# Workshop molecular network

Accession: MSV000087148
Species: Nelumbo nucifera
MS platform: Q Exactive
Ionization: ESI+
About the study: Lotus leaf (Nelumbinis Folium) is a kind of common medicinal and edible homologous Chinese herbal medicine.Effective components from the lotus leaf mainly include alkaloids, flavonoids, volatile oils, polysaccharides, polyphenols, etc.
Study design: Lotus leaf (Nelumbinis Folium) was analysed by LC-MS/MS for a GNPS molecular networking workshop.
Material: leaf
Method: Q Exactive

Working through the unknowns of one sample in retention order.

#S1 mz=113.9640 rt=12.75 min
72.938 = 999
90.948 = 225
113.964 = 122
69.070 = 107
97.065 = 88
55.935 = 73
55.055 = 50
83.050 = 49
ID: Probably not a sample metabolite as such: iron adduct ion, FeC2H4NO+.

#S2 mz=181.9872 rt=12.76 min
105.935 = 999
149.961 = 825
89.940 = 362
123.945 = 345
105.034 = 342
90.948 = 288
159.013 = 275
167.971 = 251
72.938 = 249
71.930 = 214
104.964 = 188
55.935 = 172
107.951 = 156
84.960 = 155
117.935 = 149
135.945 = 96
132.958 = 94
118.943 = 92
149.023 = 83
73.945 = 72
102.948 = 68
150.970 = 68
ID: Likely inorganic or metal-containing ion.

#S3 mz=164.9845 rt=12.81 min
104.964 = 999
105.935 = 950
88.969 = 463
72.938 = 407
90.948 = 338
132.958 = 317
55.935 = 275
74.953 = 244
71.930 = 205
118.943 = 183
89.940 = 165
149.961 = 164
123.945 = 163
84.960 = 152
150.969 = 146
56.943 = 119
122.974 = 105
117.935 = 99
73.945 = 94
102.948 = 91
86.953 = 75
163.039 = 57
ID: Likely inorganic or metal-containing ion.

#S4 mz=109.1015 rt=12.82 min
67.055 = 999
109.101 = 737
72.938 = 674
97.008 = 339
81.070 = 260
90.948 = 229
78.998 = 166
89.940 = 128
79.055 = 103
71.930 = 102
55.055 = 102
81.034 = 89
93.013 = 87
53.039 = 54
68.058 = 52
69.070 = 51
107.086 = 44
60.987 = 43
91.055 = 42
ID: Best ion formula, uncertain: C8H13+.

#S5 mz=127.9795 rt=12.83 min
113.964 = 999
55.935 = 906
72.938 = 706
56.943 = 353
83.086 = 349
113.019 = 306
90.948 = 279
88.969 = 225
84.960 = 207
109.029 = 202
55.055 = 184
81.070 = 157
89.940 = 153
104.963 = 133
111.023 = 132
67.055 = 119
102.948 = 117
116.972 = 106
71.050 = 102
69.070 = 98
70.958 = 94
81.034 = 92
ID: Probably not a sample metabolite as such: iron adduct ion, FeC3H6NO+.

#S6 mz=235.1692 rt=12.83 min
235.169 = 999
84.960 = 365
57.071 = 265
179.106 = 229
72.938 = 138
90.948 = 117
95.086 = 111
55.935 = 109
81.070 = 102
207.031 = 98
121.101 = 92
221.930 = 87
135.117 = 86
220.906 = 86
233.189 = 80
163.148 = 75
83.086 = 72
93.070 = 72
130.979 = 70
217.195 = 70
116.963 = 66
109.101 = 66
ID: Ion formula C15H23O2+; adduct and structure open.

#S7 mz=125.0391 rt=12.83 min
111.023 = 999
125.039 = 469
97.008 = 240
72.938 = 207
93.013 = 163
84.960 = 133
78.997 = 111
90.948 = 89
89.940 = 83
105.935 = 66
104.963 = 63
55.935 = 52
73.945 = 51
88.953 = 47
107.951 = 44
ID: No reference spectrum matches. No formula scored well. Precursor loses C2H4 to 97.008, CH4O to 93.013, C2H6O to 78.997.

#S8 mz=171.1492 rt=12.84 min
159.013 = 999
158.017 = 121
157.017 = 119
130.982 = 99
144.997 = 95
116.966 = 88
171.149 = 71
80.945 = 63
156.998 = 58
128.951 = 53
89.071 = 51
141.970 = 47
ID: Best ion formula, uncertain: C9H19N2O+. This spectrum alone may not be enough to confirm it. Some main peaks are unassigned, so the spectrum may be mixed.

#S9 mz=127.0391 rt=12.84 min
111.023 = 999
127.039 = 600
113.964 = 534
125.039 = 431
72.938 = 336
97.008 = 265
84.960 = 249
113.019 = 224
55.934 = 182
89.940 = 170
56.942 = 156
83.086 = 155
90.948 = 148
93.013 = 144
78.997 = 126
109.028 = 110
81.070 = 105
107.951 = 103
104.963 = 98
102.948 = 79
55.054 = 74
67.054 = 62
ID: Best ion formula, uncertain: C6H7O3+. This spectrum alone may not be enough to confirm it. Some main peaks are unassigned, so the spectrum may be mixed.

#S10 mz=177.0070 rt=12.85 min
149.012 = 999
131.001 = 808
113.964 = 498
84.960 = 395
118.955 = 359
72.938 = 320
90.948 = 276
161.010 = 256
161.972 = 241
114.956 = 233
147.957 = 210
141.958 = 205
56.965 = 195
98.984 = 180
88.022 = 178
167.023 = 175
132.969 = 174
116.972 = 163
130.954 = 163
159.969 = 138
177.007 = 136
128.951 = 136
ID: Likely inorganic or metal-containing ion.

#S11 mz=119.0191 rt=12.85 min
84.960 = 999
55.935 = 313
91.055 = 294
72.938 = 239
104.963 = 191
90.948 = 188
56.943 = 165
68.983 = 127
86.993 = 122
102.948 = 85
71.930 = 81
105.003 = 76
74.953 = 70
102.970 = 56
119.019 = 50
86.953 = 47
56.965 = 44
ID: Likely inorganic or metal-containing ion.

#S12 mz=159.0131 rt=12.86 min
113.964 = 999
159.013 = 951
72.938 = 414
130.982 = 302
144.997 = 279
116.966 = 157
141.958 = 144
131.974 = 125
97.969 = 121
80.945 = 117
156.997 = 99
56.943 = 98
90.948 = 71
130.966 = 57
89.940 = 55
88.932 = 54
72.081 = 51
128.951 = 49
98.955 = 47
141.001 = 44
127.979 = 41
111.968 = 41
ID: Likely inorganic or metal-containing ion.

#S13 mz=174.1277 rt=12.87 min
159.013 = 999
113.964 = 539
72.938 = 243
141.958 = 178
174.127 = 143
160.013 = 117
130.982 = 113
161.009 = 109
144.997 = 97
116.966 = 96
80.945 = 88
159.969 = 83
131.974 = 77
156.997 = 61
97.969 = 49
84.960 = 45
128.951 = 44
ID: Best ion formula, uncertain: C12H16N+. This spectrum alone may not be enough to confirm it. Some main peaks are unassigned, so the spectrum may be mixed.

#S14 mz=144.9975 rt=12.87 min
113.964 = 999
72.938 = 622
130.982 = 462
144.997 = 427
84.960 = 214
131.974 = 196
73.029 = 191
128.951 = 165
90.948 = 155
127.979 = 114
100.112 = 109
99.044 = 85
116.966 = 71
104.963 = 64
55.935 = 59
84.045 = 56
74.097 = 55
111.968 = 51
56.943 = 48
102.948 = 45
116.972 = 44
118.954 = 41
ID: Likely inorganic or metal-containing ion.

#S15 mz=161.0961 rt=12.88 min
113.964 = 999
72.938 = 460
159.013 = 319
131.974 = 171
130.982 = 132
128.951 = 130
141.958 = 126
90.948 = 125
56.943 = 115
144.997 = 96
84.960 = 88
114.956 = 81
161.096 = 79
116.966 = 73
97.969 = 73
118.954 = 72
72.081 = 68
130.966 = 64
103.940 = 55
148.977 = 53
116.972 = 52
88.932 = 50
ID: Best ion formula, uncertain: C11H13O+. Possibly formed in the source. Some main peaks are unassigned, so the spectrum may be mixed.

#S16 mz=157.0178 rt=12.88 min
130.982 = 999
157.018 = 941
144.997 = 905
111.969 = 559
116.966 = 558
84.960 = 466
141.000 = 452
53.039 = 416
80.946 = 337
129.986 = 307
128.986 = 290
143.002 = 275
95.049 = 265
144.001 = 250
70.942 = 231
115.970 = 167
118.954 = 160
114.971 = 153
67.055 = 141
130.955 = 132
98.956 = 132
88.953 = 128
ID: Likely inorganic or metal-containing ion.

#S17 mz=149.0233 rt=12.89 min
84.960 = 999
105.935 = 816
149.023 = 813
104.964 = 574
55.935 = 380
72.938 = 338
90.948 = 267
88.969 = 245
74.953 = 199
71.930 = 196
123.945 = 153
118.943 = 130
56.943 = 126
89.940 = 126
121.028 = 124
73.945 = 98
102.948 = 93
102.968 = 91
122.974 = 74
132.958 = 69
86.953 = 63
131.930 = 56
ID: Likely inorganic or metal-containing ion.

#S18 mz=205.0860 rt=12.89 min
149.023 = 999 C8H5O3+ (loss of C4H8)
57.071 = 253 C4H9+ (loss of C8H4O3)
84.960 = 250
128.951 = 132
177.956 = 115
145.967 = 104
113.964 = 101
150.026 = 100
191.972 = 84
72.938 = 82
90.948 = 79
141.959 = 76
116.053 = 70
163.977 = 59
118.942 = 58
132.958 = 52
159.969 = 51
105.935 = 47
127.956 = 47
149.961 = 45
159.945 = 42
136.953 = 41
ID: Best ion formula, uncertain: C12H13O3+.
Structure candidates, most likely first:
  15% Monobutyl phthalate, CCCCOC(=O)c1ccccc1C(=O)O as [M+H-H2O]+
  5% 5-tert-butyl-2-benzofuran-1,3-dione, CC(C)(C)c1ccc2c(c1)C(=O)OC2=O as [M+H]+
  80% none of these

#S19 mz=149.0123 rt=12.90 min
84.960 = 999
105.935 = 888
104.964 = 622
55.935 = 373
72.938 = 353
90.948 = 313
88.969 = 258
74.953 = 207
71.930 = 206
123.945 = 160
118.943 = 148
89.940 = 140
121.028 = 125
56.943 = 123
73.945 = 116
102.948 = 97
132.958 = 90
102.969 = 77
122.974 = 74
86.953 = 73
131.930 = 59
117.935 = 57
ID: Likely inorganic or metal-containing ion.

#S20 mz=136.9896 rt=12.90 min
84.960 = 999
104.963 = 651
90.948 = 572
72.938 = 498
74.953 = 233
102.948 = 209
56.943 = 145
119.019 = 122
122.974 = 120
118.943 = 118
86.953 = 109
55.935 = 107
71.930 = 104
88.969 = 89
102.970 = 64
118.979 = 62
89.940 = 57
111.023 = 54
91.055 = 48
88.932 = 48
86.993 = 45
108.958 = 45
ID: Likely inorganic or metal-containing ion.

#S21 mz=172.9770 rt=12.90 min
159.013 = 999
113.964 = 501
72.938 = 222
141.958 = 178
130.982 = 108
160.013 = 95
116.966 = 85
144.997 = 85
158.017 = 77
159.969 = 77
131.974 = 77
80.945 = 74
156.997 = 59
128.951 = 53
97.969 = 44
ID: Likely inorganic or metal-containing ion.

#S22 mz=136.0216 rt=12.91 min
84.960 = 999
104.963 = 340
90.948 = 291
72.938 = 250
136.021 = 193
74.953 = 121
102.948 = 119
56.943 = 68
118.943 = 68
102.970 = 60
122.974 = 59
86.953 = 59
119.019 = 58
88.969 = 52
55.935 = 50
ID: Likely inorganic or metal-containing ion.
